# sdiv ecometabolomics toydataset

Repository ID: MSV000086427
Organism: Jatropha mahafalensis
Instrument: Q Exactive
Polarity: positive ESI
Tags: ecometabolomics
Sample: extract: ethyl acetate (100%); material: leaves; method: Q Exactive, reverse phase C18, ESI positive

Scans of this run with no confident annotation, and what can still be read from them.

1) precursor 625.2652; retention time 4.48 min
(51.9750,5) (77.9114,6) (95.0861,7) [C7H11+] (441.2363,7) (463.2211,7) (472.1890,7) [C27H26N3O5+] (502.1989,8) [C28H28N3O6+] (531.2432,23) [C33H31N4O3+ (loss of C2H6O4)] (536.2055,8) [C31H28N4O5+•] (546.1863,9) (547.2352,82) [C33H31N4O4+ (loss of C2H6O3)] (565.2407,9) (575.2316,74) [C34H31N4O5+ (loss of CH6O2)] (596.2208,9) (607.2543,59) [C35H35N4O6+ (loss of H2O)] (625.2643,100) [C35H37N4O7+ (precursor)]
Annotation: C35H37N4O7+; most likely C35H36N4O7 as [M+H]+. No structure assigned. This scan alone may not settle the call. (p = 0.82).
Structure candidates for C35H36N4O7 [M+H]+, most likely first: 10% CC1=C(CCC(=O)O)C2=CC3=NC(=CC4=NC(=CC5=NC(=CC1=N2)C(CCC(=O)O)=C5C)C(C(C)O)=C4C)C(C)=C3CCC(=O)O (in silico); 90% something else

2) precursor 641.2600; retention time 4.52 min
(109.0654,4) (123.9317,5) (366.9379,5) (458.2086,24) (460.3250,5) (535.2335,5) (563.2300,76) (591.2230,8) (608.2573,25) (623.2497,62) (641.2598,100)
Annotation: Precursor loses H2O to 623.2497. By mass alone: 109.0654 C7H9O+.

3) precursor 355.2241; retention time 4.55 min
(67.0550,3) (71.0862,3) (73.0655,100) [C4H9O+] (81.0704,4) (93.0703,4) [C7H9+] (95.0857,3) (105.0709,2) (159.1165,2) (171.0415,44) [C4H12O5P+] (243.0989,57) [C8H20O6P+] (261.2202,7) (308.9004,4) (355.2253,2) [C16H36O6P+ (precursor)]
Annotation: Tentative composition C16H36O6P+. This spectrum alone may not be enough to confirm it. (p = 0.62)

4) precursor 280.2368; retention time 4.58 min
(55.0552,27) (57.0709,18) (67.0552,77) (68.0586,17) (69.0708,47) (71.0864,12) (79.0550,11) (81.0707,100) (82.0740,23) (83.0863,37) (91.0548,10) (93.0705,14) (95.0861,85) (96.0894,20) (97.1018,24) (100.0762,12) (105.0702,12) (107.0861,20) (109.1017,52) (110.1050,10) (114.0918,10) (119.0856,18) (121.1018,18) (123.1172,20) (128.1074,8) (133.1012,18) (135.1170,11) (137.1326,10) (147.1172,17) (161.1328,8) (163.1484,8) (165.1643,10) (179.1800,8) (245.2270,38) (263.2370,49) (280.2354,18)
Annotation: Tentative composition C18H31O2+. What was isolated is the M+1 isotope of that ion. (p = 0.78)

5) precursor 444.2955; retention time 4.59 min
(55.0551,8) [C4H7+] (57.0343,32) [C3H5O+] (61.0290,6) [C2H5O2+] (67.0550,42) [C5H7+] (69.0703,6) [C5H9+] (79.0548,47) [C6H7+] (81.0706,43) [C6H9+] (91.0548,56) [C7H7+] (93.0706,40) [C7H9+] (95.0860,39) [C7H11+] (105.0703,51) [C8H9+] (107.0859,27) [C8H11+] (109.1014,19) [C8H13+] (117.0549,100) [C5H9O3+] (117.0702,30) [C9H9+] (119.0861,41) [C9H11+] (121.1014,10) (129.0696,6) [C10H9+] (131.0855,33) [C10H11+] (133.1012,49) (145.1010,34) [C11H13+] (147.1169,24) [C11H15+] (157.1009,7) [C12H13+] (159.1169,19) [C12H15+] (171.1162,8) (173.1321,12) (175.1480,6) [C13H19+] (222.1192,6) (241.1947,8) (259.2052,46) (275.2002,7) (333.2434,6) [C21H33O3+] (375.2530,10) (377.9368,17) (377.9821,21) (393.2646,24)
Annotation: Tentative composition C23H42NO7+.

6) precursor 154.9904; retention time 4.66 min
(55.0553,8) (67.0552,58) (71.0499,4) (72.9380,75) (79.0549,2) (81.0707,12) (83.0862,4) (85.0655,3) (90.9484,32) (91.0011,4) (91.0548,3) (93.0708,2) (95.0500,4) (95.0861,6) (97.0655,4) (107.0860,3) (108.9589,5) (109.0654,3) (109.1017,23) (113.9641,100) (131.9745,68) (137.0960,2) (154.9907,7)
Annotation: Reads as iron adduct ion (FeC4H7N2O+). (p = 0.95)

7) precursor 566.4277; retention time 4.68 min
(86.0971,100) [C5H12N+] (95.0858,3) (107.0860,3) (154.1589,4) [C10H20N+] (199.1801,49) (227.1752,59) (267.2423,8) (295.2386,8) [C17H31N2O2+] (322.2488,2) (340.2601,28) [C18H34N3O3+] (358.8518,2) (377.0224,2) (377.9077,3) (377.9490,8) (377.9958,2) (408.3222,3) (425.3468,3) (431.4064,2) (453.3436,31) [C24H45N4O4+] (509.2175,2) (538.4308,5) (566.4294,25) [C30H56N5O5+ (precursor)]
Annotation: Tentatively Viscumamide, CCC(C)C1NC(=O)C(CC(C)C)NC(=O)C(C(C)CC)NC(=O)C(CC(C)C)NC(=O)C(CC(C)C)NC1=O or a related isomer (C30H55N5O5, [M+H]+). Class: Carboxylic acids and derivatives. (p = 0.51).
Structure candidates for C30H55N5O5 [M+H]+, most likely first: 19% CC(C)CC1NC(=O)C(CC(C)C)NC(=O)C(CC(C)C)NC(=O)C(CC(C)C)NC(=O)C(CC(C)C)NC1=O; 13% Viscumamide, CCC(C)C1NC(=O)C(CC(C)C)NC(=O)C(C(C)CC)NC(=O)C(CC(C)C)NC(=O)C(CC(C)C)NC1=O; 7% Clavatustide C, CCC(C)C1NC(=O)C(CC(C)C)NC(=O)C(CC(C)C)NC(=O)C(CC(C)C)NC(=O)C(C(C)CC)NC1=O; 7% Cyclo-(L-Ile-Leu-Leu-Leu-Leu), CCC(C)C1NC(=O)C(CC(C)C)NC(=O)C(CC(C)C)NC(=O)C(CC(C)C)NC(=O)C(CC(C)C)NC1=O; 54% something else

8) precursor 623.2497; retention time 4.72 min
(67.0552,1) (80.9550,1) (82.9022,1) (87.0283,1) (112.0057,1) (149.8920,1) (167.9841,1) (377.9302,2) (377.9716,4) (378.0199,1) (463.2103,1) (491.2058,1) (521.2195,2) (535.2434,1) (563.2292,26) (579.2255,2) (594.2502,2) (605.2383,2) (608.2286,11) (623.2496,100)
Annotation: Formula candidates: C32H41ClN2NaO7+ 0.32. Precursor loses C2H4O2 to 563.2292.

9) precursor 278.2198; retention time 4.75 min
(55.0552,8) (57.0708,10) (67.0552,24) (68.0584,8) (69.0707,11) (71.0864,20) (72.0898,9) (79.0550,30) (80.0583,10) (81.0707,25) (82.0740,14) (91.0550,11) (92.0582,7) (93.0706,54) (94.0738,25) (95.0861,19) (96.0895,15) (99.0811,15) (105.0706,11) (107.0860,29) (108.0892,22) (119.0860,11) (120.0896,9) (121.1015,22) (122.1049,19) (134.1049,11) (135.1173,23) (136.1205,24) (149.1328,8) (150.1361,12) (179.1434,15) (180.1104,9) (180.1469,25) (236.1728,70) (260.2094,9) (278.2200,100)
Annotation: The ion is C18H29O2+. What was isolated is the M+1 isotope of that ion. (p = 0.98)

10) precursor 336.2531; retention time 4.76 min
(55.0549,3) [C4H7+] (60.0451,3) [C2H6NO+] (67.0551,12) [C5H7+] (69.0706,18) [C5H9+] (79.0546,6) [C6H7+] (81.0704,9) [C6H9+] (83.0860,8) [C6H11+] (93.0704,15) [C7H9+] (94.0658,2) [C6H8N+] (95.0858,13) [C7H11+] (105.0702,2) [C8H9+] (107.0860,3) [C8H11+] (109.1015,2) [C8H13+] (119.0858,4) [C9H11+] (121.1015,4) (123.1167,2) [C9H15+] (125.0967,2) [C8H13O+] (133.1014,3) (140.1070,3) [C8H14NO+] (140.1429,2) [C9H18N+] (147.1172,3) [C11H15+] (161.0961,3) [C11H13O+] (161.1318,3) (164.1434,3) [C11H18N+] (165.8922,2) (166.1224,3) [C10H16NO+] (192.0993,42) (209.1173,2) [C12H17O3+] (259.2061,8) [C18H27O+ (loss of C2H7NO2)] (276.2316,7) (277.2160,12) [C18H29O2+ (loss of C2H5NO)] (290.2450,3) (294.2424,28) [C18H32NO2+ (loss of C2H2O)] (308.2582,12) [C19H34NO2+ (loss of CO)] (318.2421,11) (336.2532,100) [C20H34NO3+ (precursor)]
Annotation: The ion is C20H34NO3+. (p = 0.93)

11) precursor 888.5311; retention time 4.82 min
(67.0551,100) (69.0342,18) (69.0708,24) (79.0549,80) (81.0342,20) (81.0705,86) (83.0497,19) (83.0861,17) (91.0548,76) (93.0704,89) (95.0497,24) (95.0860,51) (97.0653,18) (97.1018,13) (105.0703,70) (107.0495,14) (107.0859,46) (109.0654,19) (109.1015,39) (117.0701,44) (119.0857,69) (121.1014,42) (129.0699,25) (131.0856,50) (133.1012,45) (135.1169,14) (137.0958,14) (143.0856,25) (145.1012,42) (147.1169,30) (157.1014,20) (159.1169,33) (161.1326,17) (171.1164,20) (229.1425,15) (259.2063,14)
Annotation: By mass alone: 161.1326 C12H17+, 159.1169 C12H15+, 157.1014 C12H13+, 147.1169 C11H15+, 145.1012 C11H13+, 143.0856 C11H11+, 135.1169 C10H15+, 131.0856 C10H11+, 129.0699 C10H9+, 119.0857 C9H11+, 117.0701 C9H9+, 109.1015 C8H13+, 109.0654 C7H9O+, 107.0859 C8H11+, 105.0703 C8H9+, 97.1018 C7H13+, 97.0653 C6H9O+, 95.0860 C7H11+, 95.0497 C6H7O+, 93.0704 C7H9+, 91.0548 C7H7+, 83.0861 C6H11+, 83.0497 C5H7O+, 81.0705 C6H9+, 81.0342 C5H5O+, 79.0549 C6H7+, 69.0708 C5H9+, 69.0342 C4H5O+, 67.0551 C5H7+. Commonly read as 91.0548 (benzyl or tropylium), though other structures fit.

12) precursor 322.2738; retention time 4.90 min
(62.0610,100) [C2H8NO+] (67.0551,13) [C5H7+] (69.0707,4) [C5H9+] (79.0549,7) [C6H7+] (81.0707,14) [C6H9+] (91.0548,3) (93.0707,10) [C7H9+] (95.0861,12) [C7H11+] (107.0863,7) [C8H11+] (109.1017,5) [C8H13+] (121.1018,5) (123.1172,3) (135.1171,4) (149.1328,3) (243.2110,4) (261.2218,4) (262.2535,4) [C18H32N+ (loss of C2H4O2)] (304.2643,4) (305.2499,2) (322.2748,24) [C20H36NO2+ (precursor)]
Annotation: Tentatively the lipid NAE 18:3 (C20H35NO2, [M+H]+). (p = 0.98)

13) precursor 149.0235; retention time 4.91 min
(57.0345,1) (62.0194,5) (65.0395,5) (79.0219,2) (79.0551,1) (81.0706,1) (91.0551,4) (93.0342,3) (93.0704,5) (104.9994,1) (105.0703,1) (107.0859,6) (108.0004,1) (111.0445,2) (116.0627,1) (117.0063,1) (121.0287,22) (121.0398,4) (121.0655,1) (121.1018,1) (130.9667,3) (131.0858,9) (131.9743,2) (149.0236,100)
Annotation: The ion is C8H5O3+.

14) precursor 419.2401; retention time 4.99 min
(111.0445,7) [C6H7O2+] (135.1169,2) (145.1018,3) (181.1226,4) [C11H17O2+] (203.1045,18) [C11H16NaO2+] (221.1149,3) [C11H18NaO3+] (239.1257,79) [C11H20NaO4+] (317.1733,6) [C17H26NaO4+] (319.1938,3) (337.2045,3) (419.2403,100) [C22H36NaO6+ (precursor)]
Annotation: Tentative composition C22H36NaO6+. (p = 0.60)

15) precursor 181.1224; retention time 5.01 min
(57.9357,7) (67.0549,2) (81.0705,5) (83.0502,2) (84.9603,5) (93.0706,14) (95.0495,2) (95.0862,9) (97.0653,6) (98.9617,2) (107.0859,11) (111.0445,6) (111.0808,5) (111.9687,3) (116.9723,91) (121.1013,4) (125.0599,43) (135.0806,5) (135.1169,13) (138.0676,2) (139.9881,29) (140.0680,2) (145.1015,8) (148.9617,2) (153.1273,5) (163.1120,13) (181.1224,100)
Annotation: C11H17O2+; most likely C11H16O2 as [M+H]+. No structure assigned.

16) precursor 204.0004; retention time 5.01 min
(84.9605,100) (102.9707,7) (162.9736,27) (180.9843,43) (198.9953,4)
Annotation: Likely inorganic or metal-containing ion. (p = 0.80)
